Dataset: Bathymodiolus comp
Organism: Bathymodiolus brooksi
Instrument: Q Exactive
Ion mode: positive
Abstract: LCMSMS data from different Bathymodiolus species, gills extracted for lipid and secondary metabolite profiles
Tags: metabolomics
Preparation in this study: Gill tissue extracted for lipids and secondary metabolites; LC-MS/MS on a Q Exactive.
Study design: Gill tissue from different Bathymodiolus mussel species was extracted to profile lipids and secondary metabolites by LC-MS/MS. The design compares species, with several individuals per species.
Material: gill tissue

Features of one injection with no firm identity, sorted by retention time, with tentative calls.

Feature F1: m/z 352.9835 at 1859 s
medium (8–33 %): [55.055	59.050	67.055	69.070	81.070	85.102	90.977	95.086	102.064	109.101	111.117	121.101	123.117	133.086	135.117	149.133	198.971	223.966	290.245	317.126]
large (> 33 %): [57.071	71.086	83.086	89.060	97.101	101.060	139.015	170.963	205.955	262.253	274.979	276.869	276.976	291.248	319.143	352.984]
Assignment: Small ions: 149.133 C11H17+, 135.117 C10H15+, 133.086 C6H13O3+, 123.117 C9H15+, 121.101 C9H13+, 111.117 C8H15+, 109.101 C8H13+, 101.060 C5H9O2+, 97.101 C7H13+, 95.086 C7H11+, 89.060 C4H9O2+, 85.102 C6H13+, 83.086 C6H11+, 81.070 C6H9+, 71.086 C5H11+, 69.070 C5H9+, 67.055 C5H7+.

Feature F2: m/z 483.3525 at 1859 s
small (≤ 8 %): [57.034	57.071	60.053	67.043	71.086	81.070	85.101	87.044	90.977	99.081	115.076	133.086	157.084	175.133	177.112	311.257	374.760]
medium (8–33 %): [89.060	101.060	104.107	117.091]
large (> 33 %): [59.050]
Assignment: Likely PPG (8), CC(O)COC(C)COC(C)COC(C)COC(C)COC(C)COC(C)COC(C)CO or a close isomer (C24H50O9, [M+H]+). Likely class: Organooxygen compounds. Confidence 0.90.
Candidates for C24H50O9 [M+H]+, with the chance of each: PPG (8), CC(O)COC(C)COC(C)COC(C)COC(C)COC(C)COC(C)COC(C)CO, p=0.22; CC(O)COC(C)COC(C)COC(C)COCC(C)OCC(C)OCC(C)OCC(C)O, p=0.12; other, p=0.66
Peak assignments: 133.086 C6H13O3+; 117.091 C6H13O2+; 101.060 C5H9O2+; 89.060 C4H9O2+; 59.050 C3H7O+; 57.034 C3H5O+

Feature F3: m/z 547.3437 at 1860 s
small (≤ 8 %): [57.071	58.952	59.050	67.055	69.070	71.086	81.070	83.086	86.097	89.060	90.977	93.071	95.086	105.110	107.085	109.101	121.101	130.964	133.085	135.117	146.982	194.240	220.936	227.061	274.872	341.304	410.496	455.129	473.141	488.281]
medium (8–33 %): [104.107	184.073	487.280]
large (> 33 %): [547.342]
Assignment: Small ions: 135.117 C10H15+, 104.107 C5H14NO+, 95.086 C7H11+, 89.060 C4H9O2+, 86.097 C5H12N+, 81.070 C6H9+, 67.055 C5H7+.

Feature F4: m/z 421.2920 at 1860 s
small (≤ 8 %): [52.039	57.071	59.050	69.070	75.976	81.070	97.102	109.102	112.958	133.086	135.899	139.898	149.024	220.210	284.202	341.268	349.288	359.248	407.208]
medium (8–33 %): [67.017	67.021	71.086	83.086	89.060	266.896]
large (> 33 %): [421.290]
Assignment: Small ions: 133.086 C6H13O3+, 109.102 C8H13+, 97.102 C7H13+, 89.060 C4H9O2+, 81.070 C6H9+, 71.086 C5H11+, 69.070 C5H9+.

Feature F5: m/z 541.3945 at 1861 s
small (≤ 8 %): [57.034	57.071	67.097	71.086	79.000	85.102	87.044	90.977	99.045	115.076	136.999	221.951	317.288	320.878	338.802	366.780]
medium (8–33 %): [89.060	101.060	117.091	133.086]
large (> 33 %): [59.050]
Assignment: Tentatively PPG (9), CC(O)COC(C)COC(C)COC(C)COC(C)COC(C)COC(C)COC(C)COC(C)CO (C27H56O10, [M+H]+). Likely class: Organooxygen compounds. Confidence 0.50.
Candidates for C27H56O10 [M+H]+, with the chance of each: PPG (9), CC(O)COC(C)COC(C)COC(C)COC(C)COC(C)COC(C)COC(C)COC(C)CO, p=0.50; other, p=0.50
Peak assignments: 133.086 C6H13O3+; 117.091 C6H13O2+; 101.060 C5H9O2+; 89.060 C4H9O2+; 59.050 C3H7O+; 57.034 C3H5O+

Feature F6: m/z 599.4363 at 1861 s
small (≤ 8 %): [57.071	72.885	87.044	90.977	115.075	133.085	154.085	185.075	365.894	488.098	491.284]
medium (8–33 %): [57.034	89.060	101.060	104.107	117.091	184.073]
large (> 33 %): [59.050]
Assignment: [M+H]+ of C30H62O11; a weak lead is CC(O)COC(C)COC(C)COC(C)COC(C)COCC(C)OCC(C)OCC(C)OCC(C)OCC(C)O or something close to it. Likely class: Organooxygen compounds. Confidence 0.52.
Candidates for C30H62O11 [M+H]+, with the chance of each: PPG (10), CC(O)COC(C)COC(C)COC(C)COC(C)COC(C)COC(C)COC(C)COC(C)COC(C)CO, p=0.30; CC(O)COC(C)COC(C)COC(C)COC(C)COCC(C)OCC(C)OCC(C)OCC(C)OCC(C)O, p=0.13; other, p=0.57
Peak assignments: 184.073 C9H12O4+•; 117.091 C6H13O2+; 101.060 C5H9O2+; 89.060 C4H9O2+; 59.050 C3H7O+; 57.034 C3H5O+

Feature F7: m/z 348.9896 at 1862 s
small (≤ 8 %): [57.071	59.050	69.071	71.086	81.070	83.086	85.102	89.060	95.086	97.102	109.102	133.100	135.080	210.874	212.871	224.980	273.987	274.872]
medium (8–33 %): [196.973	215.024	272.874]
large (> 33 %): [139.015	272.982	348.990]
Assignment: Likely Tris(1-chloro-2-propyl)phosphate, CC(CCl)OP(=O)(OC(C)CCl)OC(C)CCl or a close isomer (C9H18Cl3O4P, [M+Na]+).

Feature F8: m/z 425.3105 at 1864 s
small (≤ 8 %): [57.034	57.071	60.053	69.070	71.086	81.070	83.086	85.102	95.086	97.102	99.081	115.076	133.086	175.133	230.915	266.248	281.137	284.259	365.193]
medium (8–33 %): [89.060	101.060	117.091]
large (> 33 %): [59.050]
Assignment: [M+H]+ of C21H44O8, probably PPG (7), CC(O)COC(C)COC(C)COC(C)COC(C)COC(C)COC(C)CO. Likely class: Organooxygen compounds. Confidence 0.71.
Candidates for C21H44O8 [M+H]+, with the chance of each: PPG (7), CC(O)COC(C)COC(C)COC(C)COC(C)COC(C)COC(C)CO, p=0.71; other, p=0.29
Peak assignments: 117.091 C6H13O2+; 101.060 C5H9O2+; 89.060 C4H9O2+ (*COC(C)CO); 59.050 C3H7O+; 57.034 C3H5O+
